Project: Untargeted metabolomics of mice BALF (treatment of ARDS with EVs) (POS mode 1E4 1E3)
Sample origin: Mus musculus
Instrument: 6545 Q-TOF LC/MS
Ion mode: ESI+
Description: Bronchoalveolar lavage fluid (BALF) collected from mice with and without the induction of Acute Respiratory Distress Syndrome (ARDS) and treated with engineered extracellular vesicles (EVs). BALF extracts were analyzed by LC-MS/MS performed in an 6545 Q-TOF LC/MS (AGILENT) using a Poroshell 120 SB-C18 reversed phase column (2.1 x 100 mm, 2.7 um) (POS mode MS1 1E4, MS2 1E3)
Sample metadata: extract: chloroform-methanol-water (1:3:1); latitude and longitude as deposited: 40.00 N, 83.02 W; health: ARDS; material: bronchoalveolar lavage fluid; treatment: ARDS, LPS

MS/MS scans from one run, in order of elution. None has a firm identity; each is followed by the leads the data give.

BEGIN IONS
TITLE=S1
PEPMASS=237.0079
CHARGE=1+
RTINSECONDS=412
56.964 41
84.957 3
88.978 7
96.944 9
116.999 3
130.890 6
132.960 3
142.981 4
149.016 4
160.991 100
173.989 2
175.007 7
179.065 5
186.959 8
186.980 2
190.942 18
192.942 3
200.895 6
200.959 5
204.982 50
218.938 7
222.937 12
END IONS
Reads as inorganic or metal-containing ion.

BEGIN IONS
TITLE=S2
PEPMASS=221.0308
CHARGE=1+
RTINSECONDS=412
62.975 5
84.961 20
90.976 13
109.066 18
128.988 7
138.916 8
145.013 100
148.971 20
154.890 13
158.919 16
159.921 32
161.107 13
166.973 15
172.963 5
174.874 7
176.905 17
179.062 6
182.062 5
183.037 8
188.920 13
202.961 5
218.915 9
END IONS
Reads as inorganic or metal-containing ion.

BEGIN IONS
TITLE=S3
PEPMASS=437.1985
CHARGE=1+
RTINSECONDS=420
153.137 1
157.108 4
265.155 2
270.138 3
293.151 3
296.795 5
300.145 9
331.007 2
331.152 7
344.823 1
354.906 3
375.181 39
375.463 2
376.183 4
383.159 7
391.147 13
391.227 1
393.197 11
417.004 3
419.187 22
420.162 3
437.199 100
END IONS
Assigned ions: 419.187 C27H23N4O+, 391.147 C26H19N2O2+, 157.108 C6H13N4O+. Best ion formula, uncertain: C27H25N4O2+.

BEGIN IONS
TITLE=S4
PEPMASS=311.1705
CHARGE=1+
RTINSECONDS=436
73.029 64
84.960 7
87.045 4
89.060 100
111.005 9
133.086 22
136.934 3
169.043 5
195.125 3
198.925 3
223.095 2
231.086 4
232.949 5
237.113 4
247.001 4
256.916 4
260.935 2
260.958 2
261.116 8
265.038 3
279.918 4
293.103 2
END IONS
Assigned ions: 89.060 C4H9O2+, 73.029 C3H5O2+. Tentatively O=COCCOCCOCCOCCOCCOCCO (C13H26O8, [M+H]+). Likely class: Carboxylic acids and derivatives.
Possible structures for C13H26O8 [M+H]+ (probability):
O=COCCOCCOCCOCCOCCOCCO, p=68%
O=C(O)CCOCCOCCOCCOCCOCCO, p=3%
something else, p=29%

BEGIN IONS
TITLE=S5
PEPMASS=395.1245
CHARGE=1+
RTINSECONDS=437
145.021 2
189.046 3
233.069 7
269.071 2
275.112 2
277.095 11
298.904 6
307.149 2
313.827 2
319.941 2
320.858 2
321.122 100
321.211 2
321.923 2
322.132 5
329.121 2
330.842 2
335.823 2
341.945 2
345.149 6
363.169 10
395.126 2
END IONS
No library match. Candidate ion formulas, none certain: C19H18F3N2O4+ 0.16. Precursor loses C2H2O3 to 321.122.

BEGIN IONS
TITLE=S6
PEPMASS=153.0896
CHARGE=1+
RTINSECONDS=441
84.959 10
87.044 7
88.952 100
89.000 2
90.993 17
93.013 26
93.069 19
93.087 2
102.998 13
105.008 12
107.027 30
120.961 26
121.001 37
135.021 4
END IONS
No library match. Formula: undetermined. Precursor loses C2H4O2 to 93.069.

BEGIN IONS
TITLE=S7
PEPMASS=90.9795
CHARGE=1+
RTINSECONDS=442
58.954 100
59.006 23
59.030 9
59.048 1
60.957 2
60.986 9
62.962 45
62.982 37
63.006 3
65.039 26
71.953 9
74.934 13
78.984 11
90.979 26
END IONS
Reads as inorganic or metal-containing ion.

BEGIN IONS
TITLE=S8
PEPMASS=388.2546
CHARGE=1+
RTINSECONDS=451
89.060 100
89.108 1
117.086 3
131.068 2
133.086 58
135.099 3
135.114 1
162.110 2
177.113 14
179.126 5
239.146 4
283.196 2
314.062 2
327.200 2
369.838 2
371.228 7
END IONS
Assigned ions: 371.228 C16H35O9+, 177.113 C8H17O4+, 133.086 C6H13O3+, 89.060 C4H9O2+. [M+NH4]+ of C16H34O9, probably Octaethylene glycol, OCCOCCOCCOCCOCCOCCOCCOCCO.
Possible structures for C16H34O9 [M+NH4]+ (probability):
Octaethylene glycol, OCCOCCOCCOCCOCCOCCOCCOCCO, p=88%
something else, p=12%

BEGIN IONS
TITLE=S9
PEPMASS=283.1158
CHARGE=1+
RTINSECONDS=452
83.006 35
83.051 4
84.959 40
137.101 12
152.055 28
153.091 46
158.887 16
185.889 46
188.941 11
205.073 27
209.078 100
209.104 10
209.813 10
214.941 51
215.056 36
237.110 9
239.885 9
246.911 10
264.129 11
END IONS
Peaks explained: 237.110 C11H18NaO4+, 153.091 C9H13O2+. Best ion formula, uncertain: C12H20NaO6+. Much of the strong signal is not assigned to this ion.

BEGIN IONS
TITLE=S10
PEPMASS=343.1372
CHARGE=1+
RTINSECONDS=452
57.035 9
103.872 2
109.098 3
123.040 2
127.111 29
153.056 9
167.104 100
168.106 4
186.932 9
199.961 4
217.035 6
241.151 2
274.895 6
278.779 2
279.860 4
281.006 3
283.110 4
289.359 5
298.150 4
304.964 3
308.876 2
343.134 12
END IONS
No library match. Formula: undetermined. Precursor loses C6H8O6 to 167.104.

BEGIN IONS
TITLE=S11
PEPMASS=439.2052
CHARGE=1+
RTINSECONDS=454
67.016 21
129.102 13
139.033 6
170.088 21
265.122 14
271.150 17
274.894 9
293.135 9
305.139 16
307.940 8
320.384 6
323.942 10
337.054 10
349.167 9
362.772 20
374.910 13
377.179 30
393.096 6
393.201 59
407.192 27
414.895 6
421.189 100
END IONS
Fragments: 393.201 C24H26FN2O2+, 265.122 C18H17O2+. Best ion formula, uncertain: C25H28FN2O4+.

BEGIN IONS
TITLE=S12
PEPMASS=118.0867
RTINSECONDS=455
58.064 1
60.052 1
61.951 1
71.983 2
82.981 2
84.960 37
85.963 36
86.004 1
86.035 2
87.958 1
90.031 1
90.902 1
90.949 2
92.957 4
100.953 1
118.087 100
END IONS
Reads as inorganic or metal-containing ion.

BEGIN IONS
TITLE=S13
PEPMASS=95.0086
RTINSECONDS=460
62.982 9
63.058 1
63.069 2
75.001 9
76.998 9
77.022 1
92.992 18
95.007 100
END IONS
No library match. Formula: undetermined. Precursor loses H2O to 76.998, CH4O to 62.982.

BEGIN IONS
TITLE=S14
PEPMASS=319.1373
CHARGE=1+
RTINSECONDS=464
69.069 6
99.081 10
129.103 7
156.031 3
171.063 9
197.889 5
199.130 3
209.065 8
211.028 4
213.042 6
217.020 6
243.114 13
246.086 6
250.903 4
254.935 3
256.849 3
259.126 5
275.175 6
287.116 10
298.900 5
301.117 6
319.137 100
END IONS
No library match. Formula: undetermined.

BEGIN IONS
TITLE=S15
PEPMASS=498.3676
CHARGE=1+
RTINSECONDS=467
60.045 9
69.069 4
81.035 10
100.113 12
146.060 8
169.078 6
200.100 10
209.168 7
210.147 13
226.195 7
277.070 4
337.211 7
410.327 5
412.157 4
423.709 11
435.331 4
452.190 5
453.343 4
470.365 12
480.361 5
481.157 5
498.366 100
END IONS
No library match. Formula: undetermined.

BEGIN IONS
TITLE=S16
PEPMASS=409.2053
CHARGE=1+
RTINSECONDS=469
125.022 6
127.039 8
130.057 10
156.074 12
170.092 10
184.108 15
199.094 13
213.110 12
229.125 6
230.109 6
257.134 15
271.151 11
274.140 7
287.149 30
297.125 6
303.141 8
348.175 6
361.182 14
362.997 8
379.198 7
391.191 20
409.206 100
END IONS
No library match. Formula: undetermined.

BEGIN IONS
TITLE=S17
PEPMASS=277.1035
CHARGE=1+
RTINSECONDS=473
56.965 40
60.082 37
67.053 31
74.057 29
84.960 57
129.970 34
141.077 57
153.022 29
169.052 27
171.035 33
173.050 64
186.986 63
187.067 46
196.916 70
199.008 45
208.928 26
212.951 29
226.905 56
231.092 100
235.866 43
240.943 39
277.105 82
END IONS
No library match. Formula: undetermined.

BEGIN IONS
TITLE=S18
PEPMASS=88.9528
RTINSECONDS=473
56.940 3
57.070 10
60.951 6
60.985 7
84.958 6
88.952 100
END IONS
Reads as inorganic or metal-containing ion.

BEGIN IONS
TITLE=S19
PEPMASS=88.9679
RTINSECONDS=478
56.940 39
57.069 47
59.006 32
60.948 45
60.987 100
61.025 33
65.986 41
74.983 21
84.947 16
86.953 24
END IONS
Reads as inorganic or metal-containing ion.

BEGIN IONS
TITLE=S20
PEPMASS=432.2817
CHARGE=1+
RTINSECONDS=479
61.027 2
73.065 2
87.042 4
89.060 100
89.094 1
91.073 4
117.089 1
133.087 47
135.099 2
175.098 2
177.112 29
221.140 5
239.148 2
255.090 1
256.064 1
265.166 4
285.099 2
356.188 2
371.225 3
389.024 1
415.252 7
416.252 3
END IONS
Fragments: 177.112 C8H17O4+, 133.087 C6H13O3+, 89.060 C4H9O2+. [M+NH4]+ of C18H38O10, probably Nonaethylene glycol, OCCOCCOCCOCCOCCOCCOCCOCCOCCO. Likely class: Organooxygen compounds.
Possible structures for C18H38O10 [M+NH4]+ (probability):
Nonaethylene glycol, OCCOCCOCCOCCOCCOCCOCCOCCOCCO, p=87%
something else, p=13%

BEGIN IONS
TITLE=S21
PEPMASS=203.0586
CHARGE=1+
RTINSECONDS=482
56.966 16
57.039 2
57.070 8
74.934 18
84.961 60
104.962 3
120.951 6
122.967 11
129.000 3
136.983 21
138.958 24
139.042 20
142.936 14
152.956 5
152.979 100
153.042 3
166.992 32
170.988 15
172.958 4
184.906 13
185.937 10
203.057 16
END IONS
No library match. Formula: undetermined. Precursor loses CH2O2 + H2O to 139.042.

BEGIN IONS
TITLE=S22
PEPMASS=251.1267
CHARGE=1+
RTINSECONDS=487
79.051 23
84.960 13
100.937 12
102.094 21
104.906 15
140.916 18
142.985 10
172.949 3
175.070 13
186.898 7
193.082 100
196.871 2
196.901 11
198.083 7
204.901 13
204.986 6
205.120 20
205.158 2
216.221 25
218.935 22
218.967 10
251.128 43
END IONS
Best ion formula, uncertain: C12H20NaO4+. A better scan would help confirm this.
